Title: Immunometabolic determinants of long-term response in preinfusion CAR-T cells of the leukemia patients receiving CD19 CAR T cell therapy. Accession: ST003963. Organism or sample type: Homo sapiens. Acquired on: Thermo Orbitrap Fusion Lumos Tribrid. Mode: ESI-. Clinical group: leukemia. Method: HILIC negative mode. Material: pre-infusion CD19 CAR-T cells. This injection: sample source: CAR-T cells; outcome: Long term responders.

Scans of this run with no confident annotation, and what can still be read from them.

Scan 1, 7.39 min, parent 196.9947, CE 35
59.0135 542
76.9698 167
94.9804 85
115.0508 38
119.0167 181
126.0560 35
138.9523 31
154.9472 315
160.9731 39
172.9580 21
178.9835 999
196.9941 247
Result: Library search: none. Formula candidates: C5H9O4S2- (74% of fragment height). Top candidate: [M-H]- of C5H10O4S2. Assuming C5H9O4S2-: peaks explained: 178.9835 C5H7O3S2-, 154.9472 C2H3O4S2-, 119.0167 C4H7O2S-, 94.9804 CH3O3S-, 76.9698 CHO2S-, 59.0135 C2H3O2-. Mass differences fit H2O to 178.9835, C3H6 to 154.9472.

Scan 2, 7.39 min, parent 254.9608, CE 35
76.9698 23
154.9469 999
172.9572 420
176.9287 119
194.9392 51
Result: Reads as inorganic or metal-containing ion. The spectrum may be mixed.

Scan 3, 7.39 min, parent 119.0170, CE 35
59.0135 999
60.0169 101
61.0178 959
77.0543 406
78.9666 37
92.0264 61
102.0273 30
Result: The ion is C4H7O2S-. This scan alone may not settle the call. Much of the strong signal is not assigned to this ion. The spectrum may be mixed.

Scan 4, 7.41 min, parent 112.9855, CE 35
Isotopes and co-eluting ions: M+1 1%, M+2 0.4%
68.9955 999 CF3- (loss of CO2)
112.9853 35 C2F3O2- (precursor)
Result: Likely Trifluoroacetic acid, O=C(O)C(F)(F)F (C2HF3O2, [M-H]-). Likely class: Carboxylic acids and derivatives. This scan alone may not settle the call.
Ranked candidates for C2HF3O2 [M-H]-: Trifluoroacetic acid, O=C(O)C(F)(F)F, p=0.77 | none of these, p=0.23

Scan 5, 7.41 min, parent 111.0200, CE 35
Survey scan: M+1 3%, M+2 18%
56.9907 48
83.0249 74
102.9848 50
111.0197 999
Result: The ion is C4H3N2O2-.

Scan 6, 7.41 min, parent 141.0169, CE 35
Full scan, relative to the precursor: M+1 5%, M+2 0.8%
59.0135 999 C2H3O2- (loss of C2H3NaO2)
60.0169 996
115.0298 42
Result: Ion C4H6NaO4-, likely [M+Na-2H]- of C4H8O4; structure open. Another ion of the same compound would help confirm this.

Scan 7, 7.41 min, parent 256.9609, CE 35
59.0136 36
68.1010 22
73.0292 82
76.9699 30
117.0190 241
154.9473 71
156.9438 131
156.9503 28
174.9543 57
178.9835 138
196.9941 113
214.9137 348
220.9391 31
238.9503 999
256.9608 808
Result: Reads as inorganic or metal-containing ion.

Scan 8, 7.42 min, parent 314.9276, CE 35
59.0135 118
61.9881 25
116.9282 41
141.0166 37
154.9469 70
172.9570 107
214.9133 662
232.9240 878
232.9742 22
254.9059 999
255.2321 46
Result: Reads as inorganic or metal-containing ion.

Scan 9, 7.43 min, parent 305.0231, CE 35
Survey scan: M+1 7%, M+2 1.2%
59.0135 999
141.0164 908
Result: Reads as salt cluster ion (C8H12O8Na3-).

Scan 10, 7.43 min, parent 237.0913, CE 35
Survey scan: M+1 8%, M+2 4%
61.9881 100
79.9571 999
80.9565 100
80.9650 49 HO3S-
106.9807 49 C2H3O3S-
107.9842 37
116.9286 24
117.9285 46
194.0696 21
Result: Likely 4-(2-Hydroxyethyl)-1-piperazineethanesulfonic acid, O=S(=O)(O)CCN1CCN(CCO)CC1 (C8H18N2O4S, [M-H]-). Likely class: Diazinanes.
Ranked candidates for C8H18N2O4S [M-H]-: 4-(2-Hydroxyethyl)-1-piperazineethanesulfonic acid, O=S(=O)(O)CCN1CCN(CCO)CC1, p=0.83 | none of these, p=0.17

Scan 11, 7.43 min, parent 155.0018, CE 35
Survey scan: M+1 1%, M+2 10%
59.0136 999 C2H3O2- (loss of CH4O3S)
76.9698 24
Result: Ion formula probably C3H7O5S-. The call may need more than this one scan.
Ranked candidates for C3H8O5S [M-H]-: LLQ, O=S(=O)(O)CC(O)CO, p=0.45 | 2,2-dihydroxypropane-1-sulfonic acid, CC(O)(O)CS(=O)(=O)O, p=0.03 | none of these, p=0.52

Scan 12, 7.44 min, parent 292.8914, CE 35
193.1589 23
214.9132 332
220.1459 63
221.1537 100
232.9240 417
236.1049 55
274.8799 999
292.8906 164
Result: Reads as inorganic or metal-containing ion.

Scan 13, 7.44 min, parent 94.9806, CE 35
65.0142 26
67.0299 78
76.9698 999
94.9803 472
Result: Reads as inorganic or metal-containing ion.

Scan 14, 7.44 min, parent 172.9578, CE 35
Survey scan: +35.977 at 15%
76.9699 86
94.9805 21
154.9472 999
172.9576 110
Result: Reads as inorganic or metal-containing ion.

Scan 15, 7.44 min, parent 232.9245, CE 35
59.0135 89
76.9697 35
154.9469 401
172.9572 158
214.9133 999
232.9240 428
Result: Reads as inorganic or metal-containing ion.

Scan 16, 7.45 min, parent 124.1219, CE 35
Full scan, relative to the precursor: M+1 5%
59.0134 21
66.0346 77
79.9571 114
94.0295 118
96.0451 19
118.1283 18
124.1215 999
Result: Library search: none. No confident formula.
